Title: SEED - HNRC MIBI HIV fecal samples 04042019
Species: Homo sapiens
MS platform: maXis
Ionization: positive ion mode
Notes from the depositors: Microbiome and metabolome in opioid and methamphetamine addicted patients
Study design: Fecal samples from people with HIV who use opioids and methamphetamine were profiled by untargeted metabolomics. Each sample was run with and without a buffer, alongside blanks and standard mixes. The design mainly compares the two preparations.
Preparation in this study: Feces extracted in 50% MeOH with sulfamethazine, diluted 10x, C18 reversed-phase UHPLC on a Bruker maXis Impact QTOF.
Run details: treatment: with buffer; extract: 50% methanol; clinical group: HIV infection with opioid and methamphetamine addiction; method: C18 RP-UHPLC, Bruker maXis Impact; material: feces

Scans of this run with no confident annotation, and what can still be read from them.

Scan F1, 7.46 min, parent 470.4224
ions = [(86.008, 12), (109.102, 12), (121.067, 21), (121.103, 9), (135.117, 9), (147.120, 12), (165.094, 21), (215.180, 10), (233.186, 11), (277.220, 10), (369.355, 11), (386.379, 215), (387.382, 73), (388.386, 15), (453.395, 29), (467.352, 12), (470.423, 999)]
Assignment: Ion formula probably C28H56NO4+. This scan alone may not settle the call. Confidence 0.89.
Peaks:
m/z 470.423 precursor
m/z 453.395 C28H53O4+ loss of NH3
m/z 369.355 C27H45+
m/z 215.180 C16H23+
m/z 165.094 C10H13O2+
m/z 121.103 C9H13+
m/z 109.102 C8H13+

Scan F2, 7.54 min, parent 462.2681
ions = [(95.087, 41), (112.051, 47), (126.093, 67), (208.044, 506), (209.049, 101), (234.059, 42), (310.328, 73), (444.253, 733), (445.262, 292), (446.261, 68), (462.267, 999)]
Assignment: Low-mass fragments fit 126.093 C7H12NO+, 95.087 C7H11+.

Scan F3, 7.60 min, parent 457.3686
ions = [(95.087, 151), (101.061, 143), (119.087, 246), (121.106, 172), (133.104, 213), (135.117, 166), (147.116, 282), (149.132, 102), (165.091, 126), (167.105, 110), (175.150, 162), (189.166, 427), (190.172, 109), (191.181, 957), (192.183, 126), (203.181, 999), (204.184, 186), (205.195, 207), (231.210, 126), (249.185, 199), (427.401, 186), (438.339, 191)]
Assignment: [M+H]+ of C30H48O3; a weak lead is Oleanolic acid, CC1(C)CCC2(C(=O)O)CCC3(C)C(=CCC4C5(C)CCC(O)C(C)(C)C5CCC43C)C2C1 or something close to it. Likely class: Prenol lipids. Confidence 0.66.
Peaks:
m/z 249.185 C16H25O2+
m/z 203.181 C15H23+
m/z 191.181 C14H23+
m/z 189.166 C14H21+
m/z 175.150 C13H19+
m/z 135.117 C10H15+
m/z 133.104 C10H13+
m/z 119.087 C9H11+
m/z 101.061 C5H9O2+
m/z 95.087 C7H11+
Ranked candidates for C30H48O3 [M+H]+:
0.20 Oleanolic acid, CC1(C)CCC2(C(=O)O)CCC3(C)C(=CCC4C5(C)CCC(O)C(C)(C)C5CCC43C)C2C1
0.12 Ursolic acid, CC1CCC2(C(=O)O)CCC3(C)C(=CCC4C5(C)CCC(O)C(C)(C)C5CCC43C)C2C1C
0.07 Katonic acid, CC1(C(=O)O)CCC2(C)CCC3(C)C(=CCC4C5(C)CCC(O)C(C)(C)C5CCC43C)C2C1
0.05 Ursolic acid (Malol), CC1CC(C(=O)O)C2CCC3(C)C(=CCC4C5(C)CCC(O)C(C)(C)C5CCC43C)C2C1C
0.05 Oleanolic Acid (Caryophyllin), CC1(C)CC(C(=O)O)C2CCC3(C)C(=CCC4C5(C)CCC(O)C(C)(C)C5CCC43C)C2C1
0.51 none of these

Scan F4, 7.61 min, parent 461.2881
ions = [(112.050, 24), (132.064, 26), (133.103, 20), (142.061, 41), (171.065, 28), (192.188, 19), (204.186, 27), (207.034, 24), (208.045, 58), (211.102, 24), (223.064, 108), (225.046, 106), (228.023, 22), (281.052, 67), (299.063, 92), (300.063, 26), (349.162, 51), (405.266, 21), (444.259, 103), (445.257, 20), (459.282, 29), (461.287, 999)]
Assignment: Low-mass fragments fit 142.061 C5H8N3O2+, 133.103 C10H13+.

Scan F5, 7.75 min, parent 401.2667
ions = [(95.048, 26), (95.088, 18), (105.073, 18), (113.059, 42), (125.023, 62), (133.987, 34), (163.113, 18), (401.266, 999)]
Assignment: Likely formula C23H38O4 ([M+Na]+, ion C23H38NaO4+). This scan alone may not settle the call. Confidence 0.84.
Peaks:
m/z 401.266 precursor
m/z 163.113 C11H15O+
m/z 125.023 C4H6NaO3+
m/z 113.059 C4H10NaO2+
m/z 95.048 C4H8NaO+
Ranked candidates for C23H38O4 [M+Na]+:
0.06 Persenone A, CCCCCC=CCC=CCCCCCC=CC(=O)CC(O)COC(C)=O
0.05 CCC=CC=CC=CCCCCCCCCC1(C)CC(C)(CC(=O)O)OO1
0.89 none of these

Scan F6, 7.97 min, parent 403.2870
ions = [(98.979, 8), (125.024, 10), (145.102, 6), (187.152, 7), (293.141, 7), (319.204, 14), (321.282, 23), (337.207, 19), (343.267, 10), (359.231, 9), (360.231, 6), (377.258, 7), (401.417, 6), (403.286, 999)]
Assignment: Neutral losses: C2H4O2 to 343.267. Low-mass fragments fit 145.102 C11H13+.

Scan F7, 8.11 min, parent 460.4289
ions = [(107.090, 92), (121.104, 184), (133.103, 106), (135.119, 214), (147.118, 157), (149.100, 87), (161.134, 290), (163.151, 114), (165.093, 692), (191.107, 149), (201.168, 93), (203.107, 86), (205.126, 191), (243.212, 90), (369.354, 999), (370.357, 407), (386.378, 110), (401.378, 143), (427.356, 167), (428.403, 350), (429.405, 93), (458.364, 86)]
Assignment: Low-mass fragments fit 161.134 C12H17+, 147.118 C11H15+, 135.119 C10H15+, 133.103 C10H13+.

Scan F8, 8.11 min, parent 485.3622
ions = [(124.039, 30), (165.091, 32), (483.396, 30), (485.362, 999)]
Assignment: The ion is C29H50NaO4+. Another ion of the same compound would help confirm this.

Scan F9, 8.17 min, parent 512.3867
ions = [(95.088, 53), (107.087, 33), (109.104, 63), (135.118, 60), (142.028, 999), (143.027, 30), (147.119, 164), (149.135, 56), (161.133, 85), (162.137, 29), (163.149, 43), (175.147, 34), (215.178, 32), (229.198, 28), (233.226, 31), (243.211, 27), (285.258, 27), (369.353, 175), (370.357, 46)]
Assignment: Likely formula C29H54NO4P ([M+H]+, ion C29H55NO4P+). Likely class: Steroids and steroid derivatives. Confidence 0.81.
Peaks:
m/z 369.353 C27H45+
m/z 163.149 C12H19+
m/z 161.133 C12H17+
m/z 147.119 C11H15+
m/z 142.028 C2H9NO4P+
m/z 135.118 C10H15+
Ranked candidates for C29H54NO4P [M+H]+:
0.16 CC(C)CCCC(C)C1CCC2C3CCC4CC(OP(=O)(O)OCCN)CCC4(C)C3CCC12C (in silico)
0.84 none of these

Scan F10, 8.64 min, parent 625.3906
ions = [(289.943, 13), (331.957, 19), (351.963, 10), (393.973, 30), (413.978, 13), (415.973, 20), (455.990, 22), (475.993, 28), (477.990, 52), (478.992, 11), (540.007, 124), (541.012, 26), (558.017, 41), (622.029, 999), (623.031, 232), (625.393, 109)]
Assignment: Ion formula probably C32H58NaO10+. Another ion of the same compound would help confirm this. Much of the strong signal is not assigned to this ion.

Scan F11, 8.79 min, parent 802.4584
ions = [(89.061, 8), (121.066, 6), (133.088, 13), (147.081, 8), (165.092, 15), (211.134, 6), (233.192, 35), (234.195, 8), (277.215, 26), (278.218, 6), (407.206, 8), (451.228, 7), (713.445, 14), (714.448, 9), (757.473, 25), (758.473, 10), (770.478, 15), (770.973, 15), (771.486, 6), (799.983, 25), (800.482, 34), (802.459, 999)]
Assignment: Neutral losses: CO2 to 758.473. Low-mass fragments fit 133.088 C6H13O3+, 89.061 C4H9O2+. Possible markers: 133.088 (polyethylene glycol unit), 89.061 (polyethylene glycol unit).

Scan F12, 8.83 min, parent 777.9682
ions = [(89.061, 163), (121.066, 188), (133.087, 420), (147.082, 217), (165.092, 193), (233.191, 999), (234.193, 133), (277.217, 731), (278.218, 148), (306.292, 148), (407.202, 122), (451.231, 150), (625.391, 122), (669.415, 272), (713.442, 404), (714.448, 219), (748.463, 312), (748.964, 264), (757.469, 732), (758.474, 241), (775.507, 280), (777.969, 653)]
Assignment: Low-mass fragments fit 121.066 C8H9O+, 89.061 C4H9O2+. Possible markers: 89.061 (polyethylene glycol unit).

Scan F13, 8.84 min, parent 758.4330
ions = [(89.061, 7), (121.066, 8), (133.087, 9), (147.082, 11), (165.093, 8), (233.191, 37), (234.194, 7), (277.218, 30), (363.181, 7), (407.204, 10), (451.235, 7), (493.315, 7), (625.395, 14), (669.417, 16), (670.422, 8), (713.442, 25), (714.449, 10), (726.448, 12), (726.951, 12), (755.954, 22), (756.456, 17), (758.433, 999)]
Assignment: Neutral losses: CO2 to 714.449. Low-mass fragments fit 89.061 C4H9O2+. Possible markers: 89.061 (polyethylene glycol unit).

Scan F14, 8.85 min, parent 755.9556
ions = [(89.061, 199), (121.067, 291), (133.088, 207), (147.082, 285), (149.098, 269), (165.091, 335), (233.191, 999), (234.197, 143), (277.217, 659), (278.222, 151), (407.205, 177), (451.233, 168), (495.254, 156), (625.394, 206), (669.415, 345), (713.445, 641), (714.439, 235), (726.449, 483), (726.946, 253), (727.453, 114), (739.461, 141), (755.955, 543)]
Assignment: Low-mass fragments fit 133.088 C6H13O3+, 89.061 C4H9O2+. Possible markers: 133.088 (polyethylene glycol unit), 89.061 (polyethylene glycol unit).

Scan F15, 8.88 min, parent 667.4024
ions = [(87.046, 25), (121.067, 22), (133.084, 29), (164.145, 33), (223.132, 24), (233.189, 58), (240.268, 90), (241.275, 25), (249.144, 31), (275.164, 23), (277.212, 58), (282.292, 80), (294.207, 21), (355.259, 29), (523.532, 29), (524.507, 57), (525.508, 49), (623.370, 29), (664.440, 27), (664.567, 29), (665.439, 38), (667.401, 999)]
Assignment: Low-mass fragments fit 164.145 C11H18N+, 121.067 C8H9O+.

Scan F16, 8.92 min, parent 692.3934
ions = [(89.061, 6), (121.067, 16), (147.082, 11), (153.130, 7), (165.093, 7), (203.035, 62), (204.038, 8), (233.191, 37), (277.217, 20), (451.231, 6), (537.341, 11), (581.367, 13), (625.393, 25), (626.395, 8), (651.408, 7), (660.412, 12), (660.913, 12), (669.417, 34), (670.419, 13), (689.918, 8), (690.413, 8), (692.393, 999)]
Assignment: Low-mass fragments fit 121.067 C8H9O+, 89.061 C4H9O2+.

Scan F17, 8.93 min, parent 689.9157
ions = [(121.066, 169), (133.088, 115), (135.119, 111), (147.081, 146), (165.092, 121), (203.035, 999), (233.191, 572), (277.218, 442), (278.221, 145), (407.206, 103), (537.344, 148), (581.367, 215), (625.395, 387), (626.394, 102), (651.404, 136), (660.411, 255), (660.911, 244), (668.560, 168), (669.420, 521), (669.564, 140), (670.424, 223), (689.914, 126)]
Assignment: Low-mass fragments fit 133.088 C6H13O3+, 121.066 C8H9O+.

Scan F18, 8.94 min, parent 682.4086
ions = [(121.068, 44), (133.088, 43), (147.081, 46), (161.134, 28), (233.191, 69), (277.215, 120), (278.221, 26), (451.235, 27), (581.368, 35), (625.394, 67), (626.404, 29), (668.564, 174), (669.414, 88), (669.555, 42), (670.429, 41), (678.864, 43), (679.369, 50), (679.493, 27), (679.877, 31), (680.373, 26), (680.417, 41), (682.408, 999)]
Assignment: Low-mass fragments fit 161.134 C12H17+, 133.088 C6H13O3+. Possible markers: 133.088 (polyethylene glycol unit).

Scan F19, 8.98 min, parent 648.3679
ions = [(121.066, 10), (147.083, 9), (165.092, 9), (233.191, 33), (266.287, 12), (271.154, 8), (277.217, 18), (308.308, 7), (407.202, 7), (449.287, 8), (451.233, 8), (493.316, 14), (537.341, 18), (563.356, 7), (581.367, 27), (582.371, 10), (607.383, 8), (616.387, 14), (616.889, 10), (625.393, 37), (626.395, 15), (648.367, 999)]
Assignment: Not annotated.

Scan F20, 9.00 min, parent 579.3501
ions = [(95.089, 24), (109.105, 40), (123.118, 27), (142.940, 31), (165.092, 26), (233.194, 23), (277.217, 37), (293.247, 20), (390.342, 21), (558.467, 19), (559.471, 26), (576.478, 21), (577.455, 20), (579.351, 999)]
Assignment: Ion formula probably C30H52NaO9+. Another ion of the same compound would help confirm this.

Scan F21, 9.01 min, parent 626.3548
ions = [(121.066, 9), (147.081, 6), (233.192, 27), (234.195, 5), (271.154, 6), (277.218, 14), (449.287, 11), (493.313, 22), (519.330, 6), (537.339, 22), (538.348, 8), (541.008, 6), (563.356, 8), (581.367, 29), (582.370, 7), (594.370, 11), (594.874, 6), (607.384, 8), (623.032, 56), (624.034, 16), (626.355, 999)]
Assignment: Ion formula probably C32H52NO11+. This scan alone may not settle the call.

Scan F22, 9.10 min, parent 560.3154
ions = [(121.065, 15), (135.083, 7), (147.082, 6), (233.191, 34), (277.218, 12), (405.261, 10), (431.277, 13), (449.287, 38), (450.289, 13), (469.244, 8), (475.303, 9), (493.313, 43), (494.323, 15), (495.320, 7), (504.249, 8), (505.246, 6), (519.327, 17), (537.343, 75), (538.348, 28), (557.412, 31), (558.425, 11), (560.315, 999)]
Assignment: Neutral losses: C5H7NO3 to 431.277. Low-mass fragments fit 135.083 C9H11O+.
